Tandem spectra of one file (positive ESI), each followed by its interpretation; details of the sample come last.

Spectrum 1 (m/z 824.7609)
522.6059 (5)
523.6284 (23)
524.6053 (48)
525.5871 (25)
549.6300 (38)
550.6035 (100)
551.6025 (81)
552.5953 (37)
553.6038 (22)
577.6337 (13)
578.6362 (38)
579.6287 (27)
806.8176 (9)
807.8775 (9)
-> The ion is C51H100NO6+. The selected precursor is its M+2 isotope peak. Retention 1674 s.

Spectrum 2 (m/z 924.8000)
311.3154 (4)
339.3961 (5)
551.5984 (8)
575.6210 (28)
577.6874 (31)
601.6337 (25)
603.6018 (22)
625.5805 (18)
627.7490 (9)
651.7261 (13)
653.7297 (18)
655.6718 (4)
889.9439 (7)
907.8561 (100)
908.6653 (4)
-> Tentative composition C59H106NO6+. Retention 1676 s.

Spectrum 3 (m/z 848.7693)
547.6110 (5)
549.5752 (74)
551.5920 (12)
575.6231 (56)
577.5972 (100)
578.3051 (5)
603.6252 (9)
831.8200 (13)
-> The ion is C53H102NO6+. A better scan would help confirm this. Retention 1680 s.

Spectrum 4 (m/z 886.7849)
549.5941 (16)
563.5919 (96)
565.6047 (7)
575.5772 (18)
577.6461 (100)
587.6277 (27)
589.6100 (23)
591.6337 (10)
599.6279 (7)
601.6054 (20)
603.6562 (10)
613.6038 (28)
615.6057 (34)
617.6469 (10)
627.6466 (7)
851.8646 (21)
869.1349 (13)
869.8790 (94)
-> Tentative composition C56H104NO6+. Retention 1681 s.

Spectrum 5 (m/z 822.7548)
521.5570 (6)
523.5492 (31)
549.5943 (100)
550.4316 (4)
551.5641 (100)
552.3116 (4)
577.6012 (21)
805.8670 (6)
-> Tentative composition C51H100NO6+. A better scan would help confirm this. Retention 1682 s.

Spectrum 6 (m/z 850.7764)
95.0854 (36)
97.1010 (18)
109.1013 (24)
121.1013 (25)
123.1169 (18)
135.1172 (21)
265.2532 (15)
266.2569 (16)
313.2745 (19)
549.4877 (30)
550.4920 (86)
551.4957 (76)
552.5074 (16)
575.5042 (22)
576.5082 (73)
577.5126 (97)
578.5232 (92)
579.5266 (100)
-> The ion is C53H102NO6+. The selected precursor is its M+2 isotope peak. Retention 1682 s.

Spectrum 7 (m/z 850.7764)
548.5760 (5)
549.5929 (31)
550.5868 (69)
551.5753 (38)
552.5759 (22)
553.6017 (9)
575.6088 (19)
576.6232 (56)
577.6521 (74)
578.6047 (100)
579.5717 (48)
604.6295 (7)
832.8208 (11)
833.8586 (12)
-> Tentative composition C53H102NO6+. The selected precursor is its M+2 isotope peak. Retention 1682 s.

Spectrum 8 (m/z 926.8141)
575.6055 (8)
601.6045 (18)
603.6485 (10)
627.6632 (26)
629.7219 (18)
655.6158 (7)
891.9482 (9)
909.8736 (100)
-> Tentative composition C59H108NO6+. A better scan would help confirm this. Some main peaks are unassigned, so the spectrum may be mixed. Retention 1683 s.

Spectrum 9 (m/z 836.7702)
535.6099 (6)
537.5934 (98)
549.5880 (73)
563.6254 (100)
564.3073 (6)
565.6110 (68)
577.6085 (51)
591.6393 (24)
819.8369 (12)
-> The ion is C52H102NO6+. A better scan would help confirm this. Retention 1684 s.

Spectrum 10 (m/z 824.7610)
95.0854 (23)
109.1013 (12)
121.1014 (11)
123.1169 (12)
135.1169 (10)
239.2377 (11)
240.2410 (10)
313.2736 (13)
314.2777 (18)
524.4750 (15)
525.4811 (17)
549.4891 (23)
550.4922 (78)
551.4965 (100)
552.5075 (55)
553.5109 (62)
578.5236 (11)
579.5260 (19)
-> Tentative composition C51H100NO6+. The selected precursor is its M+2 isotope peak. Retention 1684 s.

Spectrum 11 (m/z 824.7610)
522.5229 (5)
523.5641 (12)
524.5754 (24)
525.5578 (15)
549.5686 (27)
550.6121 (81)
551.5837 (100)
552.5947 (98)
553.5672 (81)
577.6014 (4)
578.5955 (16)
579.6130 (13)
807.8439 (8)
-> Tentative composition C51H100NO6+. The selected precursor is its M+2 isotope peak. Retention 1685 s.

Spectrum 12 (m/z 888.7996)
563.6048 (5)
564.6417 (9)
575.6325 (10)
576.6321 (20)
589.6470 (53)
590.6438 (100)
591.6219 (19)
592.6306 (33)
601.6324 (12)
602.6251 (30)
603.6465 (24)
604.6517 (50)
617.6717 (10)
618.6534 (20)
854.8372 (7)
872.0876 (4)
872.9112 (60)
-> The ion is C56H106NO6+. A better scan would help confirm this. Retention 1686 s.

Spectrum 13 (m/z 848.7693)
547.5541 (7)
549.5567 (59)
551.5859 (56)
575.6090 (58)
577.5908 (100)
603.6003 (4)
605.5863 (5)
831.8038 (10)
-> The ion is C53H102NO6+. A better scan would help confirm this. Retention 1690 s.

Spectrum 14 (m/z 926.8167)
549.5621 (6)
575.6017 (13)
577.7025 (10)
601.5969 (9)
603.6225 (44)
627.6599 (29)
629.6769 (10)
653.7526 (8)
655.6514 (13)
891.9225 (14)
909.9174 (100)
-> Tentative composition C59H108NO6+. Some main peaks are unassigned, so the spectrum may be mixed. Retention 1692 s.

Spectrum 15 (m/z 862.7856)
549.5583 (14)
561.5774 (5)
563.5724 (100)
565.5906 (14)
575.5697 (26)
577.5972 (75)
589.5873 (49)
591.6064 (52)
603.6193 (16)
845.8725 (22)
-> Tentative composition C54H104NO6+. Retention 1694 s.

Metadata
Source: Homo sapiens
MS platform: LTQ Orbitrap Velos
Run details: treatment: vehicle (DMSO); strain: Huh7 cell line; time: 72 h; material: cultured cells (lipid extract); method: positive ion mode lipidomics, LC-MS/MS
Project: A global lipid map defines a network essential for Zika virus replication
